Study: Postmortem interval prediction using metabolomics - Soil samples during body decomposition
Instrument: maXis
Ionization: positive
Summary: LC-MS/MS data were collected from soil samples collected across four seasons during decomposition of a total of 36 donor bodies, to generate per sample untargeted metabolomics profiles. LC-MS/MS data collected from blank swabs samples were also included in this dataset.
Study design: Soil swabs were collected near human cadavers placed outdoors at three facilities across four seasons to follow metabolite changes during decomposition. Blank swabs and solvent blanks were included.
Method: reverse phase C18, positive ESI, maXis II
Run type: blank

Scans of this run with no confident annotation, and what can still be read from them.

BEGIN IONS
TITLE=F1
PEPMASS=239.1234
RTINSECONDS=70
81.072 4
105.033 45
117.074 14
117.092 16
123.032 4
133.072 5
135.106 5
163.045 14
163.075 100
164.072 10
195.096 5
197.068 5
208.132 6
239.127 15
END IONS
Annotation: No confident formula. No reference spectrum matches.

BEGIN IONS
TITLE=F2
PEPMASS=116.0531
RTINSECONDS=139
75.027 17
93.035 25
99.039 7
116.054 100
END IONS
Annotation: Tentative composition C5H10NS+.

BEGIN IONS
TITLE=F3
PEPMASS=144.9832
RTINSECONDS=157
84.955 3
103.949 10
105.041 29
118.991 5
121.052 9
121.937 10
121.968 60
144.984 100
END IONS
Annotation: Tentative composition C5H2N2NaS+.

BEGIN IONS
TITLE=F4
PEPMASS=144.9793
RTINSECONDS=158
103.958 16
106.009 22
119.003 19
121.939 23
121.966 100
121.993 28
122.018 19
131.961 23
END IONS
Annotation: Likely inorganic or metal-containing ion. This scan alone may not settle the call. Confidence 0.52.

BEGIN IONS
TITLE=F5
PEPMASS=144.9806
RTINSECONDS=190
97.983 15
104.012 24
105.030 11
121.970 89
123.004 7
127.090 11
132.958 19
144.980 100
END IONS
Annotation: Likely inorganic or metal-containing ion. This scan alone may not settle the call. Confidence 0.61.

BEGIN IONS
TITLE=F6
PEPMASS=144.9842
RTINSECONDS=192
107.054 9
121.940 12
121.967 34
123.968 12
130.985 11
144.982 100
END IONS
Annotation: Tentative composition C5H2N2NaS+. This scan alone may not settle the call.

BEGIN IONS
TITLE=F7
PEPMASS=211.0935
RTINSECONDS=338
105.033 48 C7H5O+
128.982 11
149.021 17 C8H5O3+ loss of C3H10O
149.058 100 C9H9O2+ loss of C2H6O2
162.040 9
173.041 6
178.059 10
193.104 7
211.093 14
END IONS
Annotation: Tentatively 2-(2-Hydroxyethoxy)ethyl benzoate, O=C(OCCOCCO)c1ccccc1 (C11H14O4, [M+H]+). Likely class: Benzene and substituted derivatives. This scan alone may not settle the call. Confidence 0.70.
Candidates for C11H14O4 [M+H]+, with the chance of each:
- 2-(2-Hydroxyethoxy)ethyl benzoate, O=C(OCCOCCO)c1ccccc1 0.70
- something else 0.30

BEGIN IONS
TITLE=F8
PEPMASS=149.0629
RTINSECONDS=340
97.063 3 C6H9O+ loss of H4OS
105.036 14 C4H9OS+ loss of C2H4O
131.037 2
140.087 2
149.062 100 C6H13O2S+ (precursor)
END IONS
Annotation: Ion C6H13O2S+, likely [M+H]+ of C6H12O2S; structure open. Confidence 0.84.
Candidates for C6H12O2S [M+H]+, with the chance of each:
- 2,4,6-Trimethyl-1,3,5-dioxathiane, CC1OC(C)SC(C)O1 0.15
- something else 0.85

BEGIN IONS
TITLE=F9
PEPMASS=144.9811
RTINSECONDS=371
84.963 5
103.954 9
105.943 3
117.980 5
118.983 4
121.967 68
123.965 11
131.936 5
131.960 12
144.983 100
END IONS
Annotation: Likely inorganic or metal-containing ion. Confidence 0.80.

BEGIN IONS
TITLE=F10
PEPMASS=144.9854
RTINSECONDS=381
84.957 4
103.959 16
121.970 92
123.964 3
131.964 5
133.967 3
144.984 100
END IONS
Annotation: Likely inorganic or metal-containing ion. This scan alone may not settle the call. Confidence 0.76.

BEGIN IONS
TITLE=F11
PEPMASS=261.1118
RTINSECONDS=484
125.061 4 C7H9O2+
168.141 1
261.110 100 C13H18NaO4+ (precursor)
END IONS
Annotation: Ion C13H18NaO4+, likely [M+Na]+ of C13H18O4; structure open. Another ion of the same compound would help confirm this. Confidence 0.77.

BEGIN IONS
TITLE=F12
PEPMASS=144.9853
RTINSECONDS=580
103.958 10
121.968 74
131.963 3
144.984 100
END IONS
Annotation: Likely inorganic or metal-containing ion. This scan alone may not settle the call. Confidence 0.59.
